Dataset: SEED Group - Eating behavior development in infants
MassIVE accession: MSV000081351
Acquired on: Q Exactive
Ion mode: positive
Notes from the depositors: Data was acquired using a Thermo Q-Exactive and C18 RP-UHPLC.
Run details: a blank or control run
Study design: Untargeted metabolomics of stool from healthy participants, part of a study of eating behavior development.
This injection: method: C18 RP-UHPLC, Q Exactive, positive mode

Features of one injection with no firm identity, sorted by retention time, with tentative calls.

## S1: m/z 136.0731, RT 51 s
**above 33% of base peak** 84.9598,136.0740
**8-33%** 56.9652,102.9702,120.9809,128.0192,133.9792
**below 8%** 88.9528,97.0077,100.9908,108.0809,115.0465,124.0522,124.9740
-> Composition C6H11NNaO+; not identified further. Another ion of the same compound would help confirm this. Much of the strong signal is not assigned to this ion.

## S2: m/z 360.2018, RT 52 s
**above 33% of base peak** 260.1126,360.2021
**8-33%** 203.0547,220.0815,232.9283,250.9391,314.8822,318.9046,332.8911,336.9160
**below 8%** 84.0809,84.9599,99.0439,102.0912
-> Best ion formula, uncertain: C17H30NO7+.
Peaks:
84.0809: C5H10N+
99.0439: C5H7O2+
102.0912: C5H12NO+
203.0547: C8H11O6+ (loss of C9H19NO)
220.0815: C8H14NO6+ (loss of C9H16O)
260.1126: C11H18NO6+ (loss of C6H12O)
360.2021: C17H30NO7+ (precursor)
Ranked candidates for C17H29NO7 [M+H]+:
CC1(C)CC(O)CC(C)(C)N1CCOC(=O)CCC(=O)OCC(=O)O (in silico): 0.19
none of these: 0.81

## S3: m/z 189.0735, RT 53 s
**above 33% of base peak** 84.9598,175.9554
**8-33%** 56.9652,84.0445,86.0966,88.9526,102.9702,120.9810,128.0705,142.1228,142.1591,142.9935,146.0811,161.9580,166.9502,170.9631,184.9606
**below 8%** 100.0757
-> Low-mass fragments fit 84.0445 C4H6NO+. Formula: undetermined. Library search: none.

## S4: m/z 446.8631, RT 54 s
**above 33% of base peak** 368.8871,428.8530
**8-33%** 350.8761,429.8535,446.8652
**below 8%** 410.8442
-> Reads as inorganic or metal-containing ion.

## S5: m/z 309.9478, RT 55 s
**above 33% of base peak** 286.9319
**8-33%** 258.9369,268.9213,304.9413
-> Reads as inorganic or metal-containing ion.

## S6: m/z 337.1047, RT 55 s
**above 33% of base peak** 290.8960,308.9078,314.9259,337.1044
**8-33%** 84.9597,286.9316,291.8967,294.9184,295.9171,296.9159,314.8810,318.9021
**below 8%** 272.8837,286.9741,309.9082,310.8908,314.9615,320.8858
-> Composition C18H18NaO5+; not identified further. Another ion of the same compound would help confirm this. Much of the strong signal is not assigned to this ion.

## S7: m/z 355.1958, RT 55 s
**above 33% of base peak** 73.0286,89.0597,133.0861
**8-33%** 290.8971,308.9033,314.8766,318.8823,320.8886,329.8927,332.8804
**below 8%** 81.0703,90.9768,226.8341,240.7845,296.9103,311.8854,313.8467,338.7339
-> C15H31O9+; most likely C15H30O9 as [M+H]+. No structure assigned.
Peaks:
73.0286: C3H5O2+
81.0703: C6H9+
89.0597: C4H9O2+
133.0861: C6H13O3+
Ranked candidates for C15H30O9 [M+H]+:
O=C(O)CCOCCOCCOCCOCCOCCOCCO: 0.27
O=COCCOCCOCCOCCOCCOCCOCCO (in silico): 0.12
none of these: 0.61

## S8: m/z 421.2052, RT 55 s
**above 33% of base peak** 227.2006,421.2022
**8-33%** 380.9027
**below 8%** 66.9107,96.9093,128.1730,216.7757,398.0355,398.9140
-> Best ion formula, uncertain: C17H34NaO10+. Another ion of the same compound would help confirm this.
Peaks:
227.2006: C14H27O2+ (loss of C3H7NaO8)
421.2022: C17H34NaO10+ (precursor)
